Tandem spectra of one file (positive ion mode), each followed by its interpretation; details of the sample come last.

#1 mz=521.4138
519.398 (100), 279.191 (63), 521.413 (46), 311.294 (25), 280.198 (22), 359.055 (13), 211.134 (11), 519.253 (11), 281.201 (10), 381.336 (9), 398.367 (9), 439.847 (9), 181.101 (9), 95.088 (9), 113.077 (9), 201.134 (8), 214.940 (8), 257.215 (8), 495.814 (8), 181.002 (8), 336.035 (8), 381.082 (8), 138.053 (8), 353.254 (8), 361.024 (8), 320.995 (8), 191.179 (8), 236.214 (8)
No confident formula. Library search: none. Retention time: 9.2 min.

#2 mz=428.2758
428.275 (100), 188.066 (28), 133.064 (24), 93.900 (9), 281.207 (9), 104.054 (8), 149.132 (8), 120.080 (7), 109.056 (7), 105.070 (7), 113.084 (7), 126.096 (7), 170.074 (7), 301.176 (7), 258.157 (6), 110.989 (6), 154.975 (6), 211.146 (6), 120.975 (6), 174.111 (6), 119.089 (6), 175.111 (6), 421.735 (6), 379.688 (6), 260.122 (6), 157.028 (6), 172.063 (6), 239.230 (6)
Tentative composition C24H39NNaO4+. Another ion of the same compound would help confirm this. Retention time: 6.2 min.
Assigned peaks: 105.070 = C8H9+ | 149.132 = C11H17+ | 174.111 = C8H16NO3+ | 188.066 = C9H11NNaO2+ | 281.207 = C15H30NaO3+ | 301.176 = C17H26NaO3+ | 428.275 = precursor

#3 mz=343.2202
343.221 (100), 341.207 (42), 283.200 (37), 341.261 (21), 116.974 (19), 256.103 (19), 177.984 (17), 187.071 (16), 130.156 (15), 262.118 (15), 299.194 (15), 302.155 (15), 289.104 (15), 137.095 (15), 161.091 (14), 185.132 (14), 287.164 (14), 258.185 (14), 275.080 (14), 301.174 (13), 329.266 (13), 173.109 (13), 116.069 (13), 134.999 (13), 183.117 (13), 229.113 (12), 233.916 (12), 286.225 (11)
Mass differences fit C3H6 to 301.174, C2H4O2 to 283.200. No confident formula. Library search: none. Retention time: 13.0 min.

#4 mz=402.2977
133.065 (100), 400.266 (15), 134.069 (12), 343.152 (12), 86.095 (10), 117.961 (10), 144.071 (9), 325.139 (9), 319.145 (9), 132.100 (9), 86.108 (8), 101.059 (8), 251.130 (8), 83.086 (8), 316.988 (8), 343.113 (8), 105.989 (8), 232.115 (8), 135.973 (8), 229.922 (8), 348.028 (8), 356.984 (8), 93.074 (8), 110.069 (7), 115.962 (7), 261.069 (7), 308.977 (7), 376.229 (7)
By mass alone: 86.095 C5H12N+, 83.086 C6H11+. No confident formula. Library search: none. Retention time: 6.7 min.

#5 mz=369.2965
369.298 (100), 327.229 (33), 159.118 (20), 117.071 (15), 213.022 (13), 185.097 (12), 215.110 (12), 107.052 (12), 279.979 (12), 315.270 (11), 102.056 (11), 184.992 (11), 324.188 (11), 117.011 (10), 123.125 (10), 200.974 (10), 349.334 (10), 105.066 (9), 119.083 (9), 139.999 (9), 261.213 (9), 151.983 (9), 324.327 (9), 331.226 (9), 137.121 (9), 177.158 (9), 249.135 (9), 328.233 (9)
By mass alone: 102.056 C4H8NO2+. No confident formula. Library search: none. Retention time: 8.3 min.

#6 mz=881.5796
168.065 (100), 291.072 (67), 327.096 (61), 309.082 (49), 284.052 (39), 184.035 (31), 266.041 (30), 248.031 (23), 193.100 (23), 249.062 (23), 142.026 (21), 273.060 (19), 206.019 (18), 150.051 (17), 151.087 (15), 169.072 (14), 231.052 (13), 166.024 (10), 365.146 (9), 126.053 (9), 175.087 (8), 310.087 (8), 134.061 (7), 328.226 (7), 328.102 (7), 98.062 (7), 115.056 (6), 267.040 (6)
By mass alone: 98.062 C5H8NO+. No confident formula. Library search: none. Retention time: 9.2 min.

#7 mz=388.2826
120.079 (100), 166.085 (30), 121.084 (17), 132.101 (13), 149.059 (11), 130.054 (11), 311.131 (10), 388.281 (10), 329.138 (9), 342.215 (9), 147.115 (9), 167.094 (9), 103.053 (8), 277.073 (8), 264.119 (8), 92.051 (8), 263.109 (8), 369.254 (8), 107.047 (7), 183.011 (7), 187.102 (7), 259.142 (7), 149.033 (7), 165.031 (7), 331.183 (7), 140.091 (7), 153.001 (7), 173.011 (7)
Likely formula C24H37NO3 ([M+H]+, ion C24H38NO3+). Retention time: 6.2 min.
Assigned peaks: 92.051 = C6H6N+ | 103.053 = C8H7+ | 107.047 = C7H7O+ | 120.079 = C8H10N+ | 132.101 = C6H14NO2+ | 149.059 = C9H9O2+ | 166.085 = C9H12NO2+ | 388.281 = precursor

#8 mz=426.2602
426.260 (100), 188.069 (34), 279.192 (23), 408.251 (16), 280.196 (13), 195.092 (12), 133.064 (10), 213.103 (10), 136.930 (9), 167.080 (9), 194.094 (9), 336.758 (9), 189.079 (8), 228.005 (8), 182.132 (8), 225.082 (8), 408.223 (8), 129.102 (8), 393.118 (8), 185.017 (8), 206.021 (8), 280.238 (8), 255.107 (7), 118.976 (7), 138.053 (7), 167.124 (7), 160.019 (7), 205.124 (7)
Tentative composition C24H37NNaO4+. Another ion of the same compound would help confirm this. Retention time: 6.4 min.
Assigned peaks: 194.094 = C12H13NNa+ | 205.124 = C13H17O2+ | 279.192 = C15H28NaO3+ | 408.251 = C24H35NNaO3+ | 426.260 = precursor

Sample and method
Source given for the study: environmental samples
Mass spectrometer: maXis
Preparation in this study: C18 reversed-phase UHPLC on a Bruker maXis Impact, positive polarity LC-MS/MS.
Study design: Bacteria isolated from several cave sites were profiled by untargeted LC-MS/MS metabolomics. Samples were run on multi-well plates together with blank and wash runs.
Sample: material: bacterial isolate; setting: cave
Study: Cave Bacteria Metabolic Profiling
Repository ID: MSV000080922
